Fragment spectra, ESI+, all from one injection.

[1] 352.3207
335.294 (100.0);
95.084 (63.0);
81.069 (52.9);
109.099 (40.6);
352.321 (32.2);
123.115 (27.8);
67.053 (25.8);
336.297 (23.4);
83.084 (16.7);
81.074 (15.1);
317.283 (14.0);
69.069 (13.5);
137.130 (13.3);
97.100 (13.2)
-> The ion is C22H42NO2+. A better scan would help confirm this. tR 8.0 min.

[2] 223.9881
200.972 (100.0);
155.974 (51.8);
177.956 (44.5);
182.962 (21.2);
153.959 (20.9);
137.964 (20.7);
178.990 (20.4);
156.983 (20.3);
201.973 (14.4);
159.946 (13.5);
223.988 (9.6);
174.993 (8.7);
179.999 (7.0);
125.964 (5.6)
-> Likely inorganic or metal-containing ion. Estimated probability 0.80. tR 8.0 min.

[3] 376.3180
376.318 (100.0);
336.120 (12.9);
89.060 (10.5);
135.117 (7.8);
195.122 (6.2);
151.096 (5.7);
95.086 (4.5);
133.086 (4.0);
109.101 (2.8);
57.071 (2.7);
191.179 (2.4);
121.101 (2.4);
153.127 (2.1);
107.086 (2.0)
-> Low-mass fragments fit 135.117 C10H15+, 121.101 C9H13+, 109.101 C8H13+, 107.086 C8H11+, 95.086 C7H11+, 89.060 C4H9O2+, 57.071 C4H9+. Possible markers: 89.060 (polyethylene glycol unit). No formula scored well. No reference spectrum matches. tR 7.8 min.

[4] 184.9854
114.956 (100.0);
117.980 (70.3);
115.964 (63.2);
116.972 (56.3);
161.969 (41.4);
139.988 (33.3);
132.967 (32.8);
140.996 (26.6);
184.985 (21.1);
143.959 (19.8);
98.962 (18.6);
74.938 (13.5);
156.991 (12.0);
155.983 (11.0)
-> Likely inorganic or metal-containing ion. Estimated probability 0.80. tR 8.5 min.

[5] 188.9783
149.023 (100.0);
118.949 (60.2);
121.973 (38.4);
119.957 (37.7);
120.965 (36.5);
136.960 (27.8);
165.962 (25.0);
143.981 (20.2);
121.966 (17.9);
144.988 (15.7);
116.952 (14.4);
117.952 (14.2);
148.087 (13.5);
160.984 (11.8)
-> Likely inorganic or metal-containing ion. Estimated probability 0.80. tR 7.7 min.

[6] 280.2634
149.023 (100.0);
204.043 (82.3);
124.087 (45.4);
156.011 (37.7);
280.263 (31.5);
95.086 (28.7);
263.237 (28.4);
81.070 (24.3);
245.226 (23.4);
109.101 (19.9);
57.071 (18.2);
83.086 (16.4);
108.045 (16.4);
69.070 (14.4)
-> Ion formula probably C18H34NO+. tR 7.7 min.

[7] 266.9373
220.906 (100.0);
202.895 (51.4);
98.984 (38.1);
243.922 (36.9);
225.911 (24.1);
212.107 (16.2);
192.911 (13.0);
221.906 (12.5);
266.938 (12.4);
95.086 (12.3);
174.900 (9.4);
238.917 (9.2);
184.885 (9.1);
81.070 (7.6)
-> No formula scored well. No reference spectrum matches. tR 7.6 min.

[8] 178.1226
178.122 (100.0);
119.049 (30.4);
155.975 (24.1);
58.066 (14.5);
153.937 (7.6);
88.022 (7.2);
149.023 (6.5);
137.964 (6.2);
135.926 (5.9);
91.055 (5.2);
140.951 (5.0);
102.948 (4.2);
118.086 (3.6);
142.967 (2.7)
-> Ion C11H16NO+, likely [M]+ of C11H16NO; structure open. tR 7.7 min.

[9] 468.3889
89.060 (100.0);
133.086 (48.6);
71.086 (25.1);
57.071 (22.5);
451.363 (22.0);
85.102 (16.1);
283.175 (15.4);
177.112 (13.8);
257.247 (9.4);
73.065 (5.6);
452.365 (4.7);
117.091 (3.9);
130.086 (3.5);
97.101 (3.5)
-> Tentatively Hexaethylene glycol monododecyl ether, CCCCCCCCCCCCOCCOCCOCCOCCOCCOCCO or a related isomer (C24H50O7, [M+NH4]+). Estimated probability 0.57. tR 7.5 min.
Fragment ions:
  57.071 C4H9+
  71.086 C5H11+
  73.065 C4H9O+
  85.102 C6H13+
  257.247 C16H33O2+
  283.175 C12H27O7+
  451.363 C24H51O7+ (loss of NH3)
Possible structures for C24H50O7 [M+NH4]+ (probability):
  Hexaethylene glycol monododecyl ether, CCCCCCCCCCCCOCCOCCOCCOCCOCCOCCO: 0.57
  not listed: 0.43

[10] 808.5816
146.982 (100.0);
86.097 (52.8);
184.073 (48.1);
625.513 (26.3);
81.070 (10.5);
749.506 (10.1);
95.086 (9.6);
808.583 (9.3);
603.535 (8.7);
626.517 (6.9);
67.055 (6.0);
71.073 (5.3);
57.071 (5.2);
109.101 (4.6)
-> Ion formula probably C44H84NNaO8P+. Estimated probability 0.77. tR 8.1 min.
Fragment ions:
  57.071 C4H9+
  67.055 C5H7+
  81.070 C6H9+
  86.097 C5H12N+
  95.086 C7H11+
  109.101 C8H13+
  146.982 C2H5NaO4P+
  808.583 C44H84NNaO8P+ (precursor)

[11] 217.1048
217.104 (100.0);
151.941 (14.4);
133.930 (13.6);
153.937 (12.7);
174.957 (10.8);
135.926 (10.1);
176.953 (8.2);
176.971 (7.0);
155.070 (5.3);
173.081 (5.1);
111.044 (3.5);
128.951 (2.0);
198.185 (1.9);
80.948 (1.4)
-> No formula scored well. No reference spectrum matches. tR 7.7 min.

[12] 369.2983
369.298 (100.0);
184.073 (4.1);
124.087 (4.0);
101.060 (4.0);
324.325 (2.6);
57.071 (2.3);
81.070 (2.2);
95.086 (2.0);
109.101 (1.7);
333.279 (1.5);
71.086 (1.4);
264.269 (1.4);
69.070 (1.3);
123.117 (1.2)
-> Mass differences fit 2 H2O to 333.279. Low-mass fragments fit 124.087 C6H10N3+, 123.117 C9H15+, 109.101 C8H13+, 101.060 C5H9O2+, 95.086 C7H11+, 81.070 C6H9+, 71.086 C5H11+, 69.070 C5H9+, 57.071 C4H9+. No formula scored well. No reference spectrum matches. tR 8.3 min.

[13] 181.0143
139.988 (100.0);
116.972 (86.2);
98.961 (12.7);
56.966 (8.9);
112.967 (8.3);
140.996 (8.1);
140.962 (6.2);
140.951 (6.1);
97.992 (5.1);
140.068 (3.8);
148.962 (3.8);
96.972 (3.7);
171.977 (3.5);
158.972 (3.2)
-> Likely inorganic or metal-containing ion. Estimated probability 0.80. tR 7.6 min.

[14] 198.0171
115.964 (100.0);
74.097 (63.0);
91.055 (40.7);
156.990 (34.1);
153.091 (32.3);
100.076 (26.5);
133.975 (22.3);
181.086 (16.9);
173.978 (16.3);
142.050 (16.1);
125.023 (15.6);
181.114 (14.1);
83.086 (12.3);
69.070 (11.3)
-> Low-mass fragments fit 125.023 C6H5O3+. No formula scored well. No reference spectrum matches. tR 8.4 min.

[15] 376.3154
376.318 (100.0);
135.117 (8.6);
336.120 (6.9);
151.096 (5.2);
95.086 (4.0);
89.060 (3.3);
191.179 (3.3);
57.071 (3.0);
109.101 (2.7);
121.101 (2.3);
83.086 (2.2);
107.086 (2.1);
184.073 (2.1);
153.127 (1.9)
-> Low-mass fragments fit 135.117 C10H15+, 121.101 C9H13+, 109.101 C8H13+, 107.086 C8H11+, 95.086 C7H11+, 89.060 C4H9O2+, 83.086 C6H11+, 57.071 C4H9+. Possible markers: 89.060 (polyethylene glycol unit). No formula scored well. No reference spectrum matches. tR 8.4 min.

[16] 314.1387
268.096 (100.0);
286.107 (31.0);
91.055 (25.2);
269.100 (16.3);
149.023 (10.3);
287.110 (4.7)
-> Likely Coumarin 314, CCOC(=O)c1cc2cc3c4c(c2oc1=O)CCCN4CCC3 (C18H19NO4, [M+H]+). Estimated probability 0.88. tR 7.7 min.
Fragment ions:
  91.055 C7H7+ benzyl/tropylium
  149.023 C8H5O3+
  268.096 C16H14NO3+ (loss of C2H6O)
  286.107 C16H16NO4+ (loss of C2H4)
Possible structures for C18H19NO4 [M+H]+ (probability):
  Coumarin 314, CCOC(=O)c1cc2cc3c4c(c2oc1=O)CCCN4CCC3: 0.88
  not listed: 0.12

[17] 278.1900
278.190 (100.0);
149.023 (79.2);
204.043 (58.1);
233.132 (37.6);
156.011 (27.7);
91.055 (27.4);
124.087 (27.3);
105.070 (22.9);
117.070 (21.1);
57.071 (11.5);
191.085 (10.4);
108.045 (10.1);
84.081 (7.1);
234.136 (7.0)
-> The ion is C20H24N+. tR 7.4 min.

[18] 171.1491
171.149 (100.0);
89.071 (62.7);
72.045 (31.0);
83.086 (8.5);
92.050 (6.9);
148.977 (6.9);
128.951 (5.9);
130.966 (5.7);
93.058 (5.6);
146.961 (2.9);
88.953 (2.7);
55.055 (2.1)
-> Tentatively 3-Cyclohexyl-1,1-dimethylurea, CN(C)C(=O)NC1CCCCC1 (C9H18N2O, [M+H]+). Estimated probability 0.53. tR 7.8 min.
Fragment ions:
  72.045 C3H6NO+ (loss of C6H13N)
  83.086 C6H11+ (loss of C3H8N2O)
  89.071 C3H9N2O+ (loss of C6H10)
  92.050 C6H6N+ (loss of C3H13NO)
  171.149 C9H19N2O+ (precursor)
Possible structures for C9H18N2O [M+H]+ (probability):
  3-Cyclohexyl-1,1-dimethylurea, CN(C)C(=O)NC1CCCCC1: 0.53
  not listed: 0.47

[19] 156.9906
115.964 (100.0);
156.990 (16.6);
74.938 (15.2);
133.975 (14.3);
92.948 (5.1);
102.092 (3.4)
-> Likely inorganic or metal-containing ion. Estimated probability 0.80. tR 7.5 min.

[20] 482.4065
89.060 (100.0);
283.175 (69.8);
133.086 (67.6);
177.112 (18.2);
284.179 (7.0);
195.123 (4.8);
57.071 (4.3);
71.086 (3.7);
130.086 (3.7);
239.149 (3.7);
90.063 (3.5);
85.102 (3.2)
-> Ion C25H56NO7+, likely [M+NH4]+ of C25H52O7; structure open. Class: Organooxygen compounds. Estimated probability 0.88. tR 7.8 min.
Fragment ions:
  57.071 C4H9+
  195.123 C8H19O5+
  283.175 C12H27O7+
Possible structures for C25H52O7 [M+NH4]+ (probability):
  CCCCCCCCCCCCCOCCOCCOCCOCCOCCOCCO: 0.27
  CCCCCCCCCCCC(C)OCCOCCOCCOCCOCCOCCO (in silico): 0.08
  not listed: 0.65

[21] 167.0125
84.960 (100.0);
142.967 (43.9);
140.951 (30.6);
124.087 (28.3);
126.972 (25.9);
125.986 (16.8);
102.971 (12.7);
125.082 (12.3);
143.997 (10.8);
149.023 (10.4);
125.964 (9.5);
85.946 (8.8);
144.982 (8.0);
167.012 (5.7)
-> Likely inorganic or metal-containing ion. Estimated probability 0.80. tR 8.2 min.

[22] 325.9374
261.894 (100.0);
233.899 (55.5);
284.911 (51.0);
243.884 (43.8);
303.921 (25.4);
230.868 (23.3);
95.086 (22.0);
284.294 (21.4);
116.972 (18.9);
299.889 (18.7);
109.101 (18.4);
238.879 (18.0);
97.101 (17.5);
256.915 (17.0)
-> Likely inorganic or metal-containing ion. Estimated probability 0.80. tR 7.9 min.

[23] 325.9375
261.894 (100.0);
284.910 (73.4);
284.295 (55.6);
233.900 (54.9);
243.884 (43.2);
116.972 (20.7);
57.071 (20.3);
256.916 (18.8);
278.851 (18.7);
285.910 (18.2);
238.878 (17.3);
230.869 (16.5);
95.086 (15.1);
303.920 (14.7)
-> Likely inorganic or metal-containing ion. Estimated probability 0.80. tR 8.4 min.

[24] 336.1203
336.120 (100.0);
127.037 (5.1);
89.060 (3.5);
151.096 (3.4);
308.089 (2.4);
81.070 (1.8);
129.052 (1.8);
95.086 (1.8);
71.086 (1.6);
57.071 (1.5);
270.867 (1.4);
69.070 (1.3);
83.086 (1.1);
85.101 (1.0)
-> Likely Coumarin 314, CCOC(=O)c1cc2cc3c4c(c2oc1=O)CCCN4CCC3 (C18H19NO4, [M+Na]+). This ion alone may not settle the call. Estimated probability 0.82. tR 7.5 min.
Fragment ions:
  57.071 C4H9+
  69.070 C5H9+
  71.086 C5H11+
  81.070 C6H9+
  83.086 C6H11+
  85.101 C6H13+
  95.086 C7H11+
  127.037 C4H8NaO3+
  129.052 C4H10NaO3+
  308.089 C16H15NNaO4+ (loss of C2H4)
  336.120 C18H19NNaO4+ (precursor)

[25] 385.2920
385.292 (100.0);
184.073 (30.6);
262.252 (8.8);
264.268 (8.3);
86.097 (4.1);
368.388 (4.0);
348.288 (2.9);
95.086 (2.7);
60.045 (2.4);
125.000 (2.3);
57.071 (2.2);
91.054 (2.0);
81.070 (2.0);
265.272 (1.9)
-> Low-mass fragments fit 95.086 C7H11+, 91.054 C7H7+, 86.097 C5H12N+, 81.070 C6H9+, 60.045 C2H6NO+, 57.071 C4H9+. No formula scored well. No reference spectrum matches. tR 7.6 min.

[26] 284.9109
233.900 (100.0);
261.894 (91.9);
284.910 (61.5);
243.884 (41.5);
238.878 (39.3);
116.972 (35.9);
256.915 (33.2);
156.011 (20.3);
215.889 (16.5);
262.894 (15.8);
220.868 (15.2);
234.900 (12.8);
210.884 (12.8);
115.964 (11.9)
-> Likely inorganic or metal-containing ion. Estimated probability 0.80. tR 8.0 min.

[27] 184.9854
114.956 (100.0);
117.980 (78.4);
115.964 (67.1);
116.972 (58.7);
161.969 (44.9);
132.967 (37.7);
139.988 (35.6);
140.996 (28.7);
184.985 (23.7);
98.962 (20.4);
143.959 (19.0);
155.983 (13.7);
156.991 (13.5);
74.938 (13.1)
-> Likely inorganic or metal-containing ion. Estimated probability 0.80. tR 7.4 min.

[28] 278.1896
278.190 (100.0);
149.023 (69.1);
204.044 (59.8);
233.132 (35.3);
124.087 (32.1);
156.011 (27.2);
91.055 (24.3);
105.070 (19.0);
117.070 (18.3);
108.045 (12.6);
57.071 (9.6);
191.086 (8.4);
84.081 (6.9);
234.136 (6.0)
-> The ion is C20H24N+. Some main peaks are unassigned, so the spectrum may be mixed. tR 7.8 min.

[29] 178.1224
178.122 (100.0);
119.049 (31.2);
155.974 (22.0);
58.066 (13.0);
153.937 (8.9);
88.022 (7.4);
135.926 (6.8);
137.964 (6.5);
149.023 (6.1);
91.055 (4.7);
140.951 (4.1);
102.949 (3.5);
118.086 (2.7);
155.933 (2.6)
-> Ion C11H16NO+, likely [M]+ of C11H16NO; structure open. tR 8.3 min.

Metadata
MS platform: Q Exactive
Preparation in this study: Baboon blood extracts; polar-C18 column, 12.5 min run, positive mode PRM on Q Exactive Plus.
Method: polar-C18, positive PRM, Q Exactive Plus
Run type: standard
Dataset: Massive UTEP BB Pos PRM 04192019
